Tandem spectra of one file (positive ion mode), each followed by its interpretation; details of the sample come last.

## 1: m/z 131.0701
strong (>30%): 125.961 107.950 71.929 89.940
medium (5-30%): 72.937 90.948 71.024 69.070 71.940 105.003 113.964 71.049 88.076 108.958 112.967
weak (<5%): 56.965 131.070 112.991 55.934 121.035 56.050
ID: Reads as inorganic or metal-containing ion. Observed at 6.7 min.

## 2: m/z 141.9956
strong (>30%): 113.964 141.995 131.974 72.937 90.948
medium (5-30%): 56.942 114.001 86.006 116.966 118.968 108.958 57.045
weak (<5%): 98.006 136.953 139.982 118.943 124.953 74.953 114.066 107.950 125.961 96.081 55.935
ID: Reads as inorganic or metal-containing ion. Observed at 6.9 min.

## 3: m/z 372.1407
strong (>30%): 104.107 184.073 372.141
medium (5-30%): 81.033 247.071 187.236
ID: C13H27NO9P+; most likely C13H26NO9P as [M+H]+. No structure assigned. Likely class: Glycerophospholipids. Observed at 6.7 min.
Chance of each structure for C13H26NO9P [M+H]+: CC(=O)OCC(COP(=O)([O-])OCC[N+](C)(C)C)OC(=O)CCO (in silico) 0.16 | not listed 0.84

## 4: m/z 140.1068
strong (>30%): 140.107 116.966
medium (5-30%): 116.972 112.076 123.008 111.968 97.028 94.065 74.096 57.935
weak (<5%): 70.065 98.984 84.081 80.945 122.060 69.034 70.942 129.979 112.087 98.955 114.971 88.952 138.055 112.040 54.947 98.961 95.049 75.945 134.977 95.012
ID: Ion formula probably C8H14NO+. Observed at 6.8 min.

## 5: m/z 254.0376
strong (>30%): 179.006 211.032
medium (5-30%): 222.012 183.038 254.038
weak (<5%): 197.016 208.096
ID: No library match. No formula scored well. Neutral losses: CH4O to 222.012, HNCO to 211.032, C2H5NO2 to 179.006. Observed at 6.7 min.

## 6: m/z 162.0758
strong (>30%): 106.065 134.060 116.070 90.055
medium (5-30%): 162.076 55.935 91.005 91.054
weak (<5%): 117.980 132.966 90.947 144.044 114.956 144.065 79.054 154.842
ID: C6H12NO4+; most likely C6H11NO4 as [M+H]+. No structure assigned. Observed at 6.7 min.

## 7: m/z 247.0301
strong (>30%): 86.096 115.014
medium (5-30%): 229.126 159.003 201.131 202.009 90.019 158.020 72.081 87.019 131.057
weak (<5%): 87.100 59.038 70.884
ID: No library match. No formula scored well. Neutral losses: CH3NO to 202.009. Observed at 6.8 min.

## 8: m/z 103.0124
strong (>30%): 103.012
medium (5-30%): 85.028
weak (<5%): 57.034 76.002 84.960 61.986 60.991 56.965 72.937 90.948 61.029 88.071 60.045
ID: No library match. No formula scored well. Neutral losses: HCN to 76.002. Observed at 7.0 min.

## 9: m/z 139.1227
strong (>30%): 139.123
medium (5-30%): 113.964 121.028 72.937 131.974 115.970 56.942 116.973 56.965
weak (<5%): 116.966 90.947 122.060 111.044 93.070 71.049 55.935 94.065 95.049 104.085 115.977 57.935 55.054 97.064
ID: Reads as inorganic or metal-containing ion. Observed at 6.9 min.

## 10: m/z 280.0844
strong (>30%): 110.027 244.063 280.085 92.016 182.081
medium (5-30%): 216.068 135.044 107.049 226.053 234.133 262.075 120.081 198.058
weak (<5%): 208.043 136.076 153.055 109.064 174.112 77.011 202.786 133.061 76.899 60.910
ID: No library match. Tentative formulas, best first: C10H18NO6S+ (80% of fragment height). If right, neutral C10H17NO6S, [M+H]+. Neutral losses: 2 H2O to 244.063, 3 H2O to 226.053, CH2O2 + H2O to 216.068. Small ions: 120.081 C8H10N+, 107.049 C7H7O+. Observed at 6.9 min.

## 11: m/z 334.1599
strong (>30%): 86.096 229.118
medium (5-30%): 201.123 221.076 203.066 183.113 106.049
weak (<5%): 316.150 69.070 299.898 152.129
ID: Ion formula probably C13H24N3O7+. A better scan would help confirm this. Observed at 6.7 min.
Chance of each structure for C13H23N3O7 [M+H]+: Val-Asp-Thr, CC(C)C(N)C(=O)NC(CC(=O)O)C(=O)NC(C(=O)O)C(C)O 0.12 | not listed 0.88

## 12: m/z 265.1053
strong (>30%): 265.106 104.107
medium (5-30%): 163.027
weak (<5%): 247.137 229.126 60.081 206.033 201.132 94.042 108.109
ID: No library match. Tentative formulas, best first: C13H14N4NaO+ (64% of fragment height). Small ions: 104.107 C5H14NO+, 60.081 C3H10N+. Possible markers: 104.107 (choline). Observed at 6.8 min.

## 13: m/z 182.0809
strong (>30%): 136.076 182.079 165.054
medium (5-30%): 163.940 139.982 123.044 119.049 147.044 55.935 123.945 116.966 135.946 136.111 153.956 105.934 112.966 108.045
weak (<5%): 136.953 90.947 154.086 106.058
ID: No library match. Tentative formulas, best first: C9H12NO3+ (48% of fragment height). If right, neutral C9H11NO3, [M+H]+. Neutral losses: NH3 to 165.054, H2O + NH3 to 147.044, CH2O2 to 136.076. Small ions: 136.076 C8H10NO+, 123.044 C7H7O2+, 108.045 C6H6NO+. Possible markers: 136.076 (tyrosine immonium). Observed at 6.7 min.

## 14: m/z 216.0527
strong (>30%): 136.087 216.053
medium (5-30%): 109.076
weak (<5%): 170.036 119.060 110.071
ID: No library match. Tentative formulas, best first: C8H11ClN3O2+ (82% of fragment height); C7H11N3O3P+ (80% of fragment height). If right, neutral C8H10ClN3O2, [M+H]+. Small ions: 136.087 C7H10N3+, 109.076 C6H9N2+. Observed at 6.7 min.

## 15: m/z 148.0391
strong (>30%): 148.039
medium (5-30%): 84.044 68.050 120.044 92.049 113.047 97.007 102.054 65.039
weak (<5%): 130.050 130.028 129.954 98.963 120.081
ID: The ion is C8H6NO2+. Observed at 6.8 min.

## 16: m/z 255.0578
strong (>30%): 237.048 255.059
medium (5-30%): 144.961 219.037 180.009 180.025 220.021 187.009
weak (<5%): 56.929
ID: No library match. Tentative formulas, best first: C8H12N2NaO6+ (65% of fragment height); C14H11N2OS+ (42% of fragment height). If right, neutral C8H12N2O6, [M+Na]+. Neutral losses: H2O to 237.048. Observed at 6.8 min.

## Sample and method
Source: Homo sapiens
Material: cord serum
Method: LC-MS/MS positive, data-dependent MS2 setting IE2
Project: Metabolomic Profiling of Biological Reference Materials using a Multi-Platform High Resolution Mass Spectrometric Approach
